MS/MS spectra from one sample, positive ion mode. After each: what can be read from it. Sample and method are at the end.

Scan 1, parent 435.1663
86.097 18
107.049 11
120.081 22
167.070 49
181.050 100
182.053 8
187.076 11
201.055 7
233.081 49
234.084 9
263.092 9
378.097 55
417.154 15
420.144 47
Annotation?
Mass differences fit H2O to 417.154. Fragments with one fitting formula: 120.081 C8H10N+, 86.097 C5H12N+. Possible markers: 120.081 (phenylalanine immonium), 86.097 (leucine or isoleucine immonium). Ranked ion formulas (unconfirmed): C23H23N4O5+ (87% of fragment height). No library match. Retention time: 2.9 min.

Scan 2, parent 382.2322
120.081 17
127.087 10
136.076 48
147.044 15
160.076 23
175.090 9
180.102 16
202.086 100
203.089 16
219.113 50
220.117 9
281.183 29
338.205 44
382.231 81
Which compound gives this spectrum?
Fragments with one fitting formula: 120.081 C8H10N+. Possible markers: 120.081 (phenylalanine immonium). Formula: undetermined. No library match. Retention time: 2.8 min.

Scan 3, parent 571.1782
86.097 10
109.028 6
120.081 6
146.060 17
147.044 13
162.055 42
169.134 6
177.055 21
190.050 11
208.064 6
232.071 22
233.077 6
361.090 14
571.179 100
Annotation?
Fragments with one fitting formula: 169.134 C9H17N2O+, 120.081 C8H10N+, 86.097 C5H12N+. Possible markers: 120.081 (phenylalanine immonium), 86.097 (leucine or isoleucine immonium). Formula: undetermined. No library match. Retention time: 2.9 min.

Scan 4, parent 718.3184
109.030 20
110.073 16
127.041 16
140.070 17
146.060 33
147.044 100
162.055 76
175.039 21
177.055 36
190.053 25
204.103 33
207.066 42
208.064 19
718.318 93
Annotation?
Formula: undetermined. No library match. Retention time: 2.9 min.

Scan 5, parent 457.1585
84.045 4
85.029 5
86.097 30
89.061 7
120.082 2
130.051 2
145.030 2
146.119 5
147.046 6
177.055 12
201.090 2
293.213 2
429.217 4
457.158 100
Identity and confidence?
Ion C21H26N2NaO8+, likely [M+Na]+ of C21H26N2O8; structure open. Class: Benzene and substituted derivatives. Another ion of the same compound would help confirm this. Retention time: 2.9 min.
Fragment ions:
  m/z 457.158 C21H26N2NaO8+ (precursor)
  m/z 177.055 C10H9O3+
  m/z 120.082 C8H10N+
  m/z 89.061 C4H9O2+
  m/z 86.097 C5H12N+
  m/z 84.045 C4H6NO+

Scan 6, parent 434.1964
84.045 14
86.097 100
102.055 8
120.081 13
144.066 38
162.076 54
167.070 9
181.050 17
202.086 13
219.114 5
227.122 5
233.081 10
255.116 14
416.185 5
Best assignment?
Tentative composition C18H32N3O7S+. Retention time: 2.8 min.
Fragment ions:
  m/z 416.185 C18H30N3O6S+ (H2O lost)
  m/z 255.116 C12H19N2O2S+ (C6H13NO5 lost)
  m/z 233.081 C13H13O4+
  m/z 227.122 C11H19N2OS+
  m/z 202.086 C12H12NO2+
  m/z 181.050 C9H9O4+
  m/z 167.070 C9H11O3+
  m/z 162.076 C6H12NO4+
  m/z 144.066 C6H10NO3+
  m/z 120.081 C8H10N+
  m/z 102.055 C4H8NO2+
  m/z 86.097 C5H12N+
  m/z 84.045 C4H6NO+

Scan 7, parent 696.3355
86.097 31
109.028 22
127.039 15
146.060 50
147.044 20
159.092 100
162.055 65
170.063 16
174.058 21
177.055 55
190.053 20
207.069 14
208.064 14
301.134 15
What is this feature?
Fragments with one fitting formula: 159.092 C10H11N2+, 86.097 C5H12N+. Possible markers: 159.092 (tryptophan immonium), 86.097 (leucine or isoleucine immonium). Formula: undetermined. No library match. Retention time: 2.9 min.

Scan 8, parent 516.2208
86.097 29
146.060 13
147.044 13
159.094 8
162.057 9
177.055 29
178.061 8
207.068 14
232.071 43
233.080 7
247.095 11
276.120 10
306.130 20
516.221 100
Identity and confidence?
[M+Na]+ of C25H35NO9, probably COc1cc(C(NCCO)C(CO)Oc2c(OC)cc(C=CCO)cc2OC)cc(OC)c1OC. Retention time: 2.8 min.
Possible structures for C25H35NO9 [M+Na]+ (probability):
  COc1cc(C(NCCO)C(CO)Oc2c(OC)cc(C=CCO)cc2OC)cc(OC)c1OC (71%)
  other (29%)
Fragment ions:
  m/z 516.221 C25H35NNaO9+ (precursor)
  m/z 306.130 C14H21NNaO5+
  m/z 276.120 C13H19NNaO4+
  m/z 247.095 C12H16NaO4+
  m/z 232.071 C11H13NaO4+•
  m/z 207.068 C14H9NO+•
  m/z 177.055 C10H9O3+
  m/z 147.044 C9H7O2+
  m/z 146.060 C9H8NO+
  m/z 86.097 C5H12N+

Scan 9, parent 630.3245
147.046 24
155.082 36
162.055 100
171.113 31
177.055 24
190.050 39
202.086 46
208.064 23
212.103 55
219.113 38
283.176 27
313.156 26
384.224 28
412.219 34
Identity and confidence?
Formula: undetermined. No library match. Retention time: 2.9 min.

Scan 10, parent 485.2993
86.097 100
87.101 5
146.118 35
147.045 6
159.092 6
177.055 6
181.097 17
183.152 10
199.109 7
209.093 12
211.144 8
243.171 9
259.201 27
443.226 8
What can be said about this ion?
Fragments with one fitting formula: 159.092 C10H11N2+, 86.097 C5H12N+. Possible markers: 86.097 (leucine or isoleucine immonium). Formula: undetermined. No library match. Retention time: 2.9 min.

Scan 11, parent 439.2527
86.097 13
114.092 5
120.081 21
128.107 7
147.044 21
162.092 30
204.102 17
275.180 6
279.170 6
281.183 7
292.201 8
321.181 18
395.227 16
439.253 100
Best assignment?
Fragments with one fitting formula: 120.081 C8H10N+, 114.092 C6H12NO+, 86.097 C5H12N+. Possible markers: 120.081 (phenylalanine immonium), 86.097 (leucine or isoleucine immonium). Ranked ion formulas (unconfirmed): C21H35N4O6+ (96% of fragment height). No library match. Retention time: 2.8 min.

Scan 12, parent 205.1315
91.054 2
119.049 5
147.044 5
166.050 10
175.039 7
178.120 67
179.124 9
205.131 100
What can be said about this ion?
Tentative composition C10H18N2NaO+. Retention time: 2.9 min.
Fragment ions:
  m/z 205.131 C10H18N2NaO+ (precursor)
  m/z 178.120 C9H17NNaO+ (HCN lost)

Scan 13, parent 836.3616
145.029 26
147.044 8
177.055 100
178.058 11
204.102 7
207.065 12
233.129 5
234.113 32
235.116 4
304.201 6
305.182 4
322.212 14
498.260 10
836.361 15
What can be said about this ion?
Ion C43H54N3O14+, likely [M+H]+ of C43H53N3O14; structure open. Retention time: 2.7 min.
Fragment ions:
  m/z 836.361 C43H54N3O14+ (precursor)
  m/z 498.260 C27H36N3O6+
  m/z 322.212 C17H28N3O3+
  m/z 304.201 C17H26N3O2+
  m/z 234.113 C13H16NO3+
  m/z 233.129 C13H17N2O2+
  m/z 207.065 C11H11O4+
  m/z 204.102 C12H14NO2+
  m/z 177.055 C10H9O3+
  m/z 147.044 C9H7O2+
  m/z 145.029 C9H5O2+

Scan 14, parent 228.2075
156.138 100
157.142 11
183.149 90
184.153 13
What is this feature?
Tentative composition C12H26N3O+. This scan alone may not settle the call. Retention time: 2.9 min.
Fragment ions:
  m/z 183.149 C10H19N2O+ (C2H7N lost)
  m/z 156.138 C9H18NO+ (C3H8N2 lost)

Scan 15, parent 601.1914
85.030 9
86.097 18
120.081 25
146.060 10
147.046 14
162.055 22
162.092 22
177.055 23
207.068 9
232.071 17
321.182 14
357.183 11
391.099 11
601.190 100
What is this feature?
Fragments with one fitting formula: 120.081 C8H10N+, 86.097 C5H12N+. Possible markers: 120.081 (phenylalanine immonium), 86.097 (leucine or isoleucine immonium). Formula: undetermined. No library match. Retention time: 2.8 min.

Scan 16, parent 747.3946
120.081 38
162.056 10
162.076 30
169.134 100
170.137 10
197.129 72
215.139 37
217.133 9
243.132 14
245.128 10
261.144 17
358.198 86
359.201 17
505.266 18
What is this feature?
Fragments with one fitting formula: 120.081 C8H10N+. Possible markers: 120.081 (phenylalanine immonium). Formula: undetermined. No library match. Retention time: 2.9 min.

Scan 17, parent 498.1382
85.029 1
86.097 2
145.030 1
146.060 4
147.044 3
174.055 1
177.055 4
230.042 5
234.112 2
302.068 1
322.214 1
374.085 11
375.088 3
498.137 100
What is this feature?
Fragments with one fitting formula: 86.097 C5H12N+, 85.029 C4H5O2+. Possible markers: 86.097 (leucine or isoleucine immonium). Formula: undetermined. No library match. Retention time: 2.9 min.

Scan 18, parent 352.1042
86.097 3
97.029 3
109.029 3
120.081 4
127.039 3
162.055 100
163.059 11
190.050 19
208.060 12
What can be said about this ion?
Ranked ion formulas (unconfirmed): C13H22NO8S+ (91% of fragment height). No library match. Retention time: 2.9 min.

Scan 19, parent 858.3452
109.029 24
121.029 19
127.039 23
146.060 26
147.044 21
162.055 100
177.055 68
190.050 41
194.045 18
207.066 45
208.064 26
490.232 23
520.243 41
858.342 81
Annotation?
Ion C43H53N3NaO14+, likely [M+Na]+ of C43H53N3O14; structure open. Another ion of the same compound would help confirm this. Retention time: 2.8 min.
Fragment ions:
  m/z 858.342 C43H53N3NaO14+ (precursor)
  m/z 208.064 C13H8N2O+•
  m/z 207.066 C11H11O4+
  m/z 194.045 C9H8NO4+
  m/z 190.050 C10H8NO3+
  m/z 177.055 C10H9O3+
  m/z 162.055 C9H8NO2+
  m/z 147.044 C9H7O2+
  m/z 146.060 C9H8NO+
  m/z 127.039 C6H7O3+
  m/z 121.029 C7H5O2+
  m/z 109.029 C6H5O2+

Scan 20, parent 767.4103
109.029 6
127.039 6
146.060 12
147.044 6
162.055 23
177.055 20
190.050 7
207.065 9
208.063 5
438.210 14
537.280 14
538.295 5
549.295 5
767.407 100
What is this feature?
Fragments with one fitting formula: 109.029 C6H5O2+. Formula: undetermined. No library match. Retention time: 2.8 min.

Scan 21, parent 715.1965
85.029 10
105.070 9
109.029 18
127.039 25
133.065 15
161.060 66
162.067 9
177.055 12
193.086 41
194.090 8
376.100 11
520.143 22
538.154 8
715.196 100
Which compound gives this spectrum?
Fragments with one fitting formula: 105.070 C8H9+, 85.029 C4H5O2+. Formula: undetermined. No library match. Retention time: 2.8 min.

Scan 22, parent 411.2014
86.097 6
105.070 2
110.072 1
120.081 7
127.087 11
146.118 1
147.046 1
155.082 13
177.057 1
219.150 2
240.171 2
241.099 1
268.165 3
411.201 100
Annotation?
Fragments with one fitting formula: 120.081 C8H10N+, 105.070 C8H9+, 86.097 C5H12N+. Possible markers: 120.081 (phenylalanine immonium), 86.097 (leucine or isoleucine immonium). Ranked ion formulas (unconfirmed): C22H27N4O4+ (89% of fragment height). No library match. Retention time: 2.8 min.

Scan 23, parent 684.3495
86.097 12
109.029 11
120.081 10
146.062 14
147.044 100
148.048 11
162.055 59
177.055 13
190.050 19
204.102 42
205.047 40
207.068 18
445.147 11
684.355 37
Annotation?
Fragments with one fitting formula: 120.081 C8H10N+, 86.097 C5H12N+. Formula: undetermined. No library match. Retention time: 2.9 min.

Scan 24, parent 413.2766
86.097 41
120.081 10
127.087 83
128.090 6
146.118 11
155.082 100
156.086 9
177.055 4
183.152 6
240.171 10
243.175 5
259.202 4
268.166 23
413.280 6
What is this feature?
Tentative composition C20H37N4O5+. Retention time: 2.9 min.
Fragment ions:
  m/z 413.280 C20H37N4O5+ (precursor)
  m/z 268.166 C13H22N3O3+ (C7H15NO2 lost)
  m/z 259.202 C13H27N2O3+ (C7H10N2O2 lost)
  m/z 243.175 C17H23O+ (C3H14N4O4 lost)
  m/z 240.171 C12H22N3O2+ (C8H15NO3 lost)
  m/z 177.055 C10H9O3+
  m/z 155.082 C7H11N2O2+
  m/z 146.118 C7H16NO2+
  m/z 127.087 C6H11N2O+
  m/z 120.081 C8H10N+
  m/z 86.097 C5H12N+

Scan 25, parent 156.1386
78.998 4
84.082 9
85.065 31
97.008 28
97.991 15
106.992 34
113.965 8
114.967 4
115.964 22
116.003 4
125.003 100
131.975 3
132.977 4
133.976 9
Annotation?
Ion formula C9H18NO+; adduct and structure open. May be an in-source fragment. Some main peaks are unassigned, so the spectrum may be mixed. Retention time: 2.9 min.

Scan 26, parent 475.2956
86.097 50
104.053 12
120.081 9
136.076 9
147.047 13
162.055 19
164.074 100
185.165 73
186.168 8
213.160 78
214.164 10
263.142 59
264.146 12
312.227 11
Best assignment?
Fragments with one fitting formula: 120.081 C8H10N+, 86.097 C5H12N+. Possible markers: 86.097 (leucine or isoleucine immonium). Formula: undetermined. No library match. Retention time: 2.9 min.

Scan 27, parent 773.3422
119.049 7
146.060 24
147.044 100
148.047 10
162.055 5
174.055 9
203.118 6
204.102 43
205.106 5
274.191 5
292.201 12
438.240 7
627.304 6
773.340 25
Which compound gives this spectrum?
[M+Na]+ of C38H50N6O10; a weak lead is CC(C)C(NC(=O)C1CCCN1C(=O)C(N)Cc1ccc(O)cc1)C(=O)NC(CCC(=O)O)C(=O)N1CCCC1C(=O)NC(Cc1ccccc1)C(=O)O or something close to it. Another ion of the same compound would help confirm this. Retention time: 2.7 min.
Fragment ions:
  m/z 773.340 C38H50N6NaO10+ (precursor)
  m/z 274.191 C16H24N3O+
  m/z 204.102 C12H14NO2+
  m/z 203.118 C12H15N2O+
  m/z 174.055 C10H8NO2+
  m/z 162.055 C9H8NO2+
  m/z 147.044 C9H7O2+
  m/z 146.060 C9H8NO+
  m/z 119.049 C8H7O+

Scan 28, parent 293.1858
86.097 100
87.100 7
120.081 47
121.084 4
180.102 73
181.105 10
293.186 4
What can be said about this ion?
[M+H]+ of C16H24N2O3; probably COC(=O)C(Cc1ccccc1)NC(=O)C(N)CC(C)C or a near isomer. Class: Carboxylic acids and derivatives. Retention time: 2.7 min.
Possible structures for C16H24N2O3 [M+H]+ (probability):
  COC(=O)C(Cc1ccccc1)NC(=O)C(N)CC(C)C (70%)
  other (30%)
Fragment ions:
  m/z 293.186 C16H25N2O3+ (precursor)
  m/z 180.102 C10H14NO2+ (C6H11NO lost)
  m/z 120.081 C8H10N+ (C8H15NO3 lost)
  m/z 86.097 C5H12N+

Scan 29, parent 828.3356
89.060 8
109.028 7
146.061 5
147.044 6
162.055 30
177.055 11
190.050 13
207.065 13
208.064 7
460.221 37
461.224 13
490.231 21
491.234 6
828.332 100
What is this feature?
Ion C42H51N3NaO13+, likely [M+Na]+ of C42H51N3O13; structure open. Another ion of the same compound would help confirm this. Retention time: 2.7 min.
Fragment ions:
  m/z 828.332 C42H51N3NaO13+ (precursor)
  m/z 208.064 C13H8N2O+•
  m/z 207.065 C11H11O4+
  m/z 190.050 C10H8NO3+
  m/z 177.055 C10H9O3+
  m/z 162.055 C9H8NO2+
  m/z 147.044 C9H7O2+
  m/z 146.061 C9H8NO+
  m/z 109.028 C6H5O2+
  m/z 89.060 C4H9O2+

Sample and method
Source: Zea mays with Bacillus subtilis
MS platform: Q-Exactive
Preparation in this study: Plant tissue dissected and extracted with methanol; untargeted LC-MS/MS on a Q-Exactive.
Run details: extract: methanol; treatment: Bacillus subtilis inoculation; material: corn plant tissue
Dataset: Corn-Bacillus Interaction V
Keywords: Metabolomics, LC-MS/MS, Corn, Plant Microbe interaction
